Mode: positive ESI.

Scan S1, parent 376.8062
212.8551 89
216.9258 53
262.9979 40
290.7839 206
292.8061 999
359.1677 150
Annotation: Reads as inorganic or metal-containing ion. tR 656 s. Energy setting: 35.

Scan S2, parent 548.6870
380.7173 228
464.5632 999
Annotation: Reads as inorganic or metal-containing ion. tR 659 s. Energy setting: 35.

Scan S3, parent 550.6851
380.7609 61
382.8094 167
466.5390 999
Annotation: Reads as inorganic or metal-containing ion. tR 662 s. Energy setting: 35.

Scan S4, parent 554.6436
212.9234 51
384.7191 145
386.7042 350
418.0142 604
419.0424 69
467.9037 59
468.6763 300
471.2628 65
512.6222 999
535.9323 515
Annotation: Reads as inorganic or metal-containing ion. tR 662 s. Energy setting: 35.

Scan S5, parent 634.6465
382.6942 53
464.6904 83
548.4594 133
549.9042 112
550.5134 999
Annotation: Reads as inorganic or metal-containing ion. tR 663 s. Energy setting: 35.

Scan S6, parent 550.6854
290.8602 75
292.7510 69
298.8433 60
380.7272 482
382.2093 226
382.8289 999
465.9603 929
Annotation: Reads as inorganic or metal-containing ion. tR 664 s. Energy setting: 35.

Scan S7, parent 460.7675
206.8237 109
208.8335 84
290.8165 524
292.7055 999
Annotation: Reads as inorganic or metal-containing ion. tR 666 s. Energy setting: 35.

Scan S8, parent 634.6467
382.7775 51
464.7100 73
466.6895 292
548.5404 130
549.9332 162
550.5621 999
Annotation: Reads as inorganic or metal-containing ion. tR 666 s. Energy setting: 35.

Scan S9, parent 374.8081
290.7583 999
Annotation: Reads as inorganic or metal-containing ion. This scan alone may not settle the call. tR 671 s. Energy setting: 35.

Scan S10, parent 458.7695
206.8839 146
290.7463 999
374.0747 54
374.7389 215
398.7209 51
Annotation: Reads as inorganic or metal-containing ion. This scan alone may not settle the call. tR 672 s. Energy setting: 35.

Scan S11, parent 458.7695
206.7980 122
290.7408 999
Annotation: Reads as inorganic or metal-containing ion. This scan alone may not settle the call. tR 673 s. Energy setting: 35.

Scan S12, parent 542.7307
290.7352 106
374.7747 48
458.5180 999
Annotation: Reads as inorganic or metal-containing ion. tR 673 s. Energy setting: 35.

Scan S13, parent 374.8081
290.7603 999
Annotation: Reads as inorganic or metal-containing ion. This scan alone may not settle the call. tR 674 s. Energy setting: 35.

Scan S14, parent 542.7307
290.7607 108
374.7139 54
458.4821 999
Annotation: Reads as inorganic or metal-containing ion. This scan alone may not settle the call. tR 676 s. Energy setting: 35.

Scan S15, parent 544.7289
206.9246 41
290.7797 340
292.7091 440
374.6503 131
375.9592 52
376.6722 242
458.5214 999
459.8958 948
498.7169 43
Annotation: Reads as inorganic or metal-containing ion. tR 680 s. Energy setting: 35.

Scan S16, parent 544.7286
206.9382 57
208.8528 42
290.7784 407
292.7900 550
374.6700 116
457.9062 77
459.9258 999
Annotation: Reads as inorganic or metal-containing ion. tR 682 s. Energy setting: 35.

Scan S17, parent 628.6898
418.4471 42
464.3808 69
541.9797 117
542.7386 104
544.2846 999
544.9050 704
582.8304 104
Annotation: Reads as inorganic or metal-containing ion. tR 682 s. Energy setting: 35.

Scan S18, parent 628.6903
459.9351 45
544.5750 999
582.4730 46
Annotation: Reads as inorganic or metal-containing ion. tR 683 s. Energy setting: 35.

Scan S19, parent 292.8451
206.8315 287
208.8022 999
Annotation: Reads as inorganic or metal-containing ion. tR 684 s. Energy setting: 35.

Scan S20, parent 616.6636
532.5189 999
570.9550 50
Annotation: Reads as inorganic or metal-containing ion. tR 692 s. Energy setting: 35.

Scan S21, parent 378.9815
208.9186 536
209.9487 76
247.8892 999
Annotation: Reads as inorganic or metal-containing ion. tR 697 s. Energy setting: 35.

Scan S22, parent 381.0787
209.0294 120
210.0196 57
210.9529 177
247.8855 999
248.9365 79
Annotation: Reads as inorganic or metal-containing ion. tR 700 s. Energy setting: 35.

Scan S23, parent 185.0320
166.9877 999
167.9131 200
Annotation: Reads as inorganic or metal-containing ion. This scan alone may not settle the call. The spectrum may be mixed. tR 702 s. Energy setting: 35.

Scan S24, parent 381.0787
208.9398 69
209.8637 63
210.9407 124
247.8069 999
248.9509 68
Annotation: Reads as inorganic or metal-containing ion. tR 702 s. Energy setting: 35.

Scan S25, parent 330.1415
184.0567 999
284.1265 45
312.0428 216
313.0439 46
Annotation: Formula candidates: C18H18F2N3O+ (50% of fragment height); C10H25N3O7P+ (63% of fragment height). tR 712 s. Energy setting: 35.

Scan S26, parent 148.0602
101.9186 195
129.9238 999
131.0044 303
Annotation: Tentative composition C5H10NO4+. Much of the strong signal is not assigned to this ion. The spectrum may be mixed. tR 718 s. Energy setting: 35.

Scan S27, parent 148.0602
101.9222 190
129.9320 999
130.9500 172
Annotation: Composition C5H10NO4+; not identified further. Much of the strong signal is not assigned to this ion. The spectrum may be mixed. tR 719 s. Energy setting: 35.

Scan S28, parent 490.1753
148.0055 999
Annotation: Formula candidates: C21H34NO8P2+ (79% of fragment height); C20H33N3O7PS+ (87% of fragment height). If right, neutral C21H33NO8P2, [M+H]+. tR 724 s. Energy setting: 35.

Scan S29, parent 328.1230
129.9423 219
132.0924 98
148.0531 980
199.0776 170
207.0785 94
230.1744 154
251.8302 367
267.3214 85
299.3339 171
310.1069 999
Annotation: Tentative composition C17H24Cl2NO+. Much of the strong signal is not assigned to this ion. tR 727 s. Energy setting: 35.

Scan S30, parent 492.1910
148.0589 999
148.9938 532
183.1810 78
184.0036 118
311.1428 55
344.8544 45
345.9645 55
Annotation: Formula candidates: C25H29F3N3O2S+ (77% of fragment height). tR 729 s. Energy setting: 35.

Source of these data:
Listed for the study as a whole: Petroselinum crispum, blank sample
MS platform: LTQ-FT (Thermo Fisher Scientific)
This injection: treatment: greenhouse grown; organism: Petroselinum crispum; cultivar: Paramount; tissue: shoot
Project: LC-MS analysis of parsley
